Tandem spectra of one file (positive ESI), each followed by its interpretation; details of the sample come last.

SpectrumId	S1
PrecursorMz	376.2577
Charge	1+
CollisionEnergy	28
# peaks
125.070	3 [C6H9N2O+],
126.055	3 [C6H8NO2+],
175.097	2,
191.119	3,
192.098	2,
208.143	7 [C11H18N3O+],
209.127	23 [C11H17N2O2+],
210.114	3,
210.129	3,
218.127	11 [C12H16N3O+],
219.112	6 [C12H15N2O2+],
257.163	2,
260.149	2,
275.174	12 [C16H23N2O2+],
276.176	3,
292.200	50 [C16H26N3O2+ (C5H8O lost)],
293.184	24 [C16H25N2O3+ (C5H9N lost)],
294.187	3,
302.184	55 [C17H24N3O2+ (C4H10O lost)],
303.188	5,
358.245	3 [C21H32N3O2+ (H2O lost)],
376.257	100 [C21H34N3O3+ precursor]
-> [M+H]+ of C21H33N3O3; best candidate, uncertain: CC(C)(C)C(=O)Nc1cc(NC(=O)C(C)(C)C)cc(NC(=O)C(C)(C)C)c1. Class: Benzene and substituted derivatives. tR 10.3 min.
Chance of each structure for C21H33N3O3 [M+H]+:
- CC(C)(C)C(=O)Nc1cc(NC(=O)C(C)(C)C)cc(NC(=O)C(C)(C)C)c1 (0.52)
- none of these (0.48)

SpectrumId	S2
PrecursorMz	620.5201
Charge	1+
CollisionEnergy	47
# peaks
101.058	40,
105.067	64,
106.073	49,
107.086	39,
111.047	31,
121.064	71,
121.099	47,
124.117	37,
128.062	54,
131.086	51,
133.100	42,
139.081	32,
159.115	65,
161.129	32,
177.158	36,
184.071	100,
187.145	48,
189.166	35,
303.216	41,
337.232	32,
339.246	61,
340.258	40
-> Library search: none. No confident formula. Small ions: 159.115 C12H15+, 121.064 C8H9O+. tR 10.3 min.

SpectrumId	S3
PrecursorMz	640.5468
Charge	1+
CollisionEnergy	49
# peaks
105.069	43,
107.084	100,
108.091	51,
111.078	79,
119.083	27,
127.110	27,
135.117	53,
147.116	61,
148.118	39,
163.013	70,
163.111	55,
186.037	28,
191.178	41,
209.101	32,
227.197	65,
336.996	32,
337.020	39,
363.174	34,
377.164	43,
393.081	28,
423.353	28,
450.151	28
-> Best ion formula, uncertain: C38H74NO6+. Much of the strong signal is not assigned to this ion. tR 10.3 min.

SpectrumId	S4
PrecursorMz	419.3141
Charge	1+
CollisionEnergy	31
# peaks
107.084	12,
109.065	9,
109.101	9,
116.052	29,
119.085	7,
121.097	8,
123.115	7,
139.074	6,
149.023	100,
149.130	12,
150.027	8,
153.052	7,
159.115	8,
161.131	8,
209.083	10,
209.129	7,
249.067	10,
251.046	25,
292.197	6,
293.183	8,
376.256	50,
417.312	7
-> Ion formula C26H43O4+; adduct and structure open. A better scan would help confirm this. Much of the strong signal is not assigned to this ion. tR 10.2 min.

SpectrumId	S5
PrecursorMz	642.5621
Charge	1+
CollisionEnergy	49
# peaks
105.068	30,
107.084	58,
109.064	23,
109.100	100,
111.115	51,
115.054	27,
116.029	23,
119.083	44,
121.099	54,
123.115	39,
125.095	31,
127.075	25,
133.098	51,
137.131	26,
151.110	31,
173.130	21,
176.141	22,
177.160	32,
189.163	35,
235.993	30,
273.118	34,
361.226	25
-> Best ion formula, uncertain: C38H76NO6+. A better scan would help confirm this. tR 10.3 min.

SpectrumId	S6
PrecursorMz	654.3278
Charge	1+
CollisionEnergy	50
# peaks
104.106	14,
105.071	30,
109.063	34 [C7H9O+],
109.103	14,
110.103	18,
115.054	21 [C9H7+],
128.059	12,
141.070	36 [C11H9+],
147.116	65 [C11H15+],
159.080	19 [C11H11O+],
163.014	11 [C5H8O4P+],
167.049	14 [C12H7O+],
217.187	11,
227.042	11,
239.047	18,
309.277	43 [C20H37O2+],
337.022	100,
393.082	90 [C15H23O8P2+],
394.085	11,
469.112	11,
525.173	48,
581.236	50
-> Best ion formula, uncertain: C33H54NO8P2+. This ion alone may not settle the call. tR 10.1 min.

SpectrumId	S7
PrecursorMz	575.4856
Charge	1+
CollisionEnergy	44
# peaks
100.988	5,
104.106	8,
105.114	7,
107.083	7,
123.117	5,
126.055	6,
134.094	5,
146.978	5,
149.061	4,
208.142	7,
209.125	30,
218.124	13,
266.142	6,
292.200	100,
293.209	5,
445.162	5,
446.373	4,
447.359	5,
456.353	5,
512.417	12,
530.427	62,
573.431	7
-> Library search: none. No confident formula. Neutral losses: C2H7N to 530.427. Small ions: 104.106 C5H14NO+. tR 10.1 min.

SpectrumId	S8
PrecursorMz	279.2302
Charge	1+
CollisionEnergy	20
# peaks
107.087	8,
109.100	49 [C8H13+],
111.079	6 [C7H11O+],
117.069	5 [C9H9+],
121.100	20 [C9H13+],
123.116	21 [C9H15+],
131.083	15,
133.101	17 [C10H13+],
135.115	16 [C10H15+],
137.133	11 [C10H17+],
145.100	8 [C11H13+],
149.023	100,
149.094	6 [C10H13O+],
151.147	7 [C11H19+],
153.130	5,
163.147	9 [C12H19+],
167.103	7,
181.120	6 [C11H17O2+ (C7H14 lost)],
201.043	13,
245.099	6,
261.223	5,
279.233	16 [C18H31O2+ precursor]
-> Ion formula C18H31O2+; adduct and structure open. tR 10.3 min.

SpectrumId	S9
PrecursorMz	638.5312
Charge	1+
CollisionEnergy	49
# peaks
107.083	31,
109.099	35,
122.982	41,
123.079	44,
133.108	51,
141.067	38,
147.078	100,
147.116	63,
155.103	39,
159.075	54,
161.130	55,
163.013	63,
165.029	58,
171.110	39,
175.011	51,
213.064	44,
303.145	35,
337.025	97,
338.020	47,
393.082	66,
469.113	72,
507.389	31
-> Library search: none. No confident formula. Small ions: 159.075 C6H11N2O3+, 147.116 C11H15+. tR 10.3 min.

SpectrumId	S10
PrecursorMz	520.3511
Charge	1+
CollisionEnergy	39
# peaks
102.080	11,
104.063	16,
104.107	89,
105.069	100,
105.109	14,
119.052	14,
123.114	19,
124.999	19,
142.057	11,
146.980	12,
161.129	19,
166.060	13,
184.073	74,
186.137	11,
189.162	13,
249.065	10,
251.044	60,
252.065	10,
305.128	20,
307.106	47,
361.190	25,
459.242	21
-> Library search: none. No confident formula. Small ions: 105.069 C8H9+, 104.107 C5H14NO+. tR 10.2 min.

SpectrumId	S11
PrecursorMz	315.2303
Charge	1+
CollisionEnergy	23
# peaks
109.065	100 [C7H9O+],
110.066	3,
119.085	5 [C9H11+],
123.081	12,
135.113	4,
145.098	5,
159.114	4,
161.129	3,
163.110	4,
239.178	4,
279.207	5,
297.217	6,
315.228	16 [C21H31O2+ precursor]
-> [M+H]+ of C21H30O2; a weak lead is progesterone, CC(=O)C1CCC2C3CCC4=CC(=O)CCC4(C)C3CCC12C or something close to it. Class: Steroids and steroid derivatives. A better scan would help confirm this. tR 10.0 min.
Chance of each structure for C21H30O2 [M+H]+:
- progesterone, CC(=O)C1CCC2C3CCC4=CC(=O)CCC4(C)C3CCC12C (0.47)
- CC(=O)C1CCC2C1CCC1(C)C2CCC2=CC(=O)CCC21C (0.14)
- C=C1CCC(O)CC1=CC=C1CCCC2(C)C(C(C)=O)CCC12 (0.09)
- CC(C)C12CCC3C(CCC4=CC(=O)CCC43C)C1CCC2=O (0.05)
- CC(=O)C1CCC2C3CCC4=CCC(=O)CC4(C)C3CCC12C (0.03)
- none of these (0.22)

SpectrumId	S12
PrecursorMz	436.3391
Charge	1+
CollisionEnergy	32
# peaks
109.103	5,
110.098	3,
120.080	4,
135.101	3,
147.090	4,
149.023	100 [C8H5O3+],
150.024	4,
153.054	3,
161.116	5 [C8H17O3+],
191.178	4 [C14H23+],
201.158	7,
209.093	3,
246.103	5,
254.250	4,
257.190	4,
263.048	4,
279.270	4,
292.198	7,
295.122	3,
376.253	16,
377.265	6 [C23H37O4+ (C3H9N lost)],
393.191	5
-> Best ion formula, uncertain: C26H46NO4+. A better scan would help confirm this. tR 10.1 min.
Chance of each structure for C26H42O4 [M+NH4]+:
- Dinonyl phthalate, CCCCCCCCCOC(=O)c1ccccc1C(=O)OCCCCCCCCC (0.07)
- Octyl decyl phthalate, CCCCCCCCCCOC(=O)c1ccccc1C(=O)OCCCCCCCC (0.03)
- bis(2-ethylheptyl) benzene-1,2-dicarboxylate, CCCCCC(CC)COC(=O)c1ccccc1C(=O)OCC(CC)CCCCC (0.03)
- none of these (0.87)

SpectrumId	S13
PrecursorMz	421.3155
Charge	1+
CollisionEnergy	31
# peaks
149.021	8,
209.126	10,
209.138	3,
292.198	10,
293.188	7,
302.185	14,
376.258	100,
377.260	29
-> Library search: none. Formula candidates: C23H41N4O3+ 0.25. Neutral losses: C2H7N to 376.258. tR 10.2 min.

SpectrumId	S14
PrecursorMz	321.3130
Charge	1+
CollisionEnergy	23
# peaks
107.083	37,
109.063	12,
109.101	100 [C8H13+],
111.115	65 [C8H15+],
121.101	45 [C9H13+],
123.116	29 [C9H15+],
125.093	19,
135.115	67 [C10H15+],
136.115	14,
137.128	10,
139.109	8,
149.130	30,
151.150	29,
163.111	9,
163.146	22 [C12H19+],
167.140	19,
175.034	12,
176.075	9,
177.173	18,
182.069	16,
303.299	12,
321.313	53 [C22H41O+ precursor]
-> Tentatively the lipid FOH 22:3 (C22H40O, [M+H]+). A better scan would help confirm this. tR 10.0 min.

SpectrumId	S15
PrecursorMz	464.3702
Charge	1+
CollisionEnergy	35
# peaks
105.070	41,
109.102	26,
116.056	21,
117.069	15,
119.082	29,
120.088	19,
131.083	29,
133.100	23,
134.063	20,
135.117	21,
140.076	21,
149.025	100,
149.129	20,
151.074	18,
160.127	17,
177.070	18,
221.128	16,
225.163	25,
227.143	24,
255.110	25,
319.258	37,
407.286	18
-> Best ion formula, uncertain: C28H50NO4+. A better scan would help confirm this. tR 10.2 min.

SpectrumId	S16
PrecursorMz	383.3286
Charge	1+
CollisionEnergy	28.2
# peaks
107.084	13,
109.064	100 [C7H9O+],
109.100	17 [C8H13+],
117.071	5,
119.085	6 [C9H11+],
121.064	3,
121.100	9 [C9H13+],
123.080	5 [C8H11O+],
125.092	3,
131.083	4,
133.100	7 [C10H13+],
135.118	4,
137.128	5,
145.100	7 [C11H13+],
149.131	5 [C11H17+],
173.093	3,
174.026	4,
177.126	4 [C12H17O+],
183.114	3,
191.087	4,
199.145	4,
270.311	4
-> Best ion formula, uncertain: C27H43O+. Class: Steroids and steroid derivatives. tR 10.3 min.

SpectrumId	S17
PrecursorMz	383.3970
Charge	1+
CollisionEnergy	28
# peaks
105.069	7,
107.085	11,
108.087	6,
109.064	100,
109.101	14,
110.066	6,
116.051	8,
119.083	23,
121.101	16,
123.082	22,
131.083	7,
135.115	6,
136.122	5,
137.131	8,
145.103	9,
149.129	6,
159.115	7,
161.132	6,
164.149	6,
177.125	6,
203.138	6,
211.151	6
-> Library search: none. Formula candidates: C24H51N2O+ 0.48. Small ions: 161.132 C12H17+, 137.131 C10H17+, 121.101 C9H13+, 109.101 C8H13+, 109.064 C7H9O+, 107.085 C8H11+, 105.069 C8H9+. tR 10.2 min.

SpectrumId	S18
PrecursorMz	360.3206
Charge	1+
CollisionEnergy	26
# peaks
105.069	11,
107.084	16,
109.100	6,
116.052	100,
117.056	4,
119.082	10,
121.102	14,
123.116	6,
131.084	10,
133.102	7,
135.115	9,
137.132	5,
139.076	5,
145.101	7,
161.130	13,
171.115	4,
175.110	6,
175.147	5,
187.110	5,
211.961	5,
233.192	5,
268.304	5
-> Ion formula C22H43NNaO+; adduct and structure open. This ion alone may not settle the call. Much of the strong signal is not assigned to this ion. tR 10.1 min.

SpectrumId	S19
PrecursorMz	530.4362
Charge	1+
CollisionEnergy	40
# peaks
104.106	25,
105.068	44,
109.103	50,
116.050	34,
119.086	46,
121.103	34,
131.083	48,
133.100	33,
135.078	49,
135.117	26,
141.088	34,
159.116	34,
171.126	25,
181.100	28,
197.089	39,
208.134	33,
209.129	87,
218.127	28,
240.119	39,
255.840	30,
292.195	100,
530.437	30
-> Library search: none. No confident formula. Small ions: 159.116 C12H15+, 135.117 C10H15+, 133.100 C10H13+, 104.106 C5H14NO+. tR 10.2 min.

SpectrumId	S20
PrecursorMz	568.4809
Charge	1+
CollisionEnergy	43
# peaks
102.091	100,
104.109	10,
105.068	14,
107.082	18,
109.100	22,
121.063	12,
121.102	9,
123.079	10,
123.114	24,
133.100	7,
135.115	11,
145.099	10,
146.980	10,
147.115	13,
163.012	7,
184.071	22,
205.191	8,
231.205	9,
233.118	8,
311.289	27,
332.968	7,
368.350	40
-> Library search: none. No confident formula. Small ions: 147.115 C11H15+, 133.100 C10H13+, 109.100 C8H13+, 102.091 C5H12NO+. tR 10.3 min.

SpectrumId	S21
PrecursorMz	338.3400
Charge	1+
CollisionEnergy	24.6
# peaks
100.075	98 [C5H10NO+],
107.085	43 [C8H11+],
109.101	53 [C8H13+],
111.083	34,
111.116	100 [C8H15+],
114.090	51 [C6H12NO+],
121.100	45 [C9H13+],
123.120	25,
125.095	53 [C8H13O+],
125.130	32,
128.107	30 [C7H14NO+],
135.116	53 [C10H15+],
139.111	18 [C9H15O+],
142.119	26,
149.131	45 [C11H17+],
153.124	17,
163.148	21 [C12H19+],
167.141	17 [C11H19O+],
170.151	21,
221.188	16,
322.315	20,
338.341	20 [C22H44NO+ precursor]
-> Tentatively the lipid FA 22:1 amide (C22H43NO, [M+H]+). tR 10.0 min.

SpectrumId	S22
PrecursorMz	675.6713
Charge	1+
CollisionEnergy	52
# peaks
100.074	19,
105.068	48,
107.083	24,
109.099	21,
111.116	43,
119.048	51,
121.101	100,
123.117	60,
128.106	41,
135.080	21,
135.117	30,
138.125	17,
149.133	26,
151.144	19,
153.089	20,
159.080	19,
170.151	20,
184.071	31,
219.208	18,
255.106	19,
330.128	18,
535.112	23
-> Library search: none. No confident formula. Small ions: 135.117 C10H15+, 135.080 C9H11O+, 121.101 C9H13+, 111.116 C8H15+. tR 10.2 min.

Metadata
Organism: Homo sapiens
Instrument: Agilent 6550 QTOF
Material: follicular fluid
Clinical group: unexplained infertility
Method: RPLC positive mode
This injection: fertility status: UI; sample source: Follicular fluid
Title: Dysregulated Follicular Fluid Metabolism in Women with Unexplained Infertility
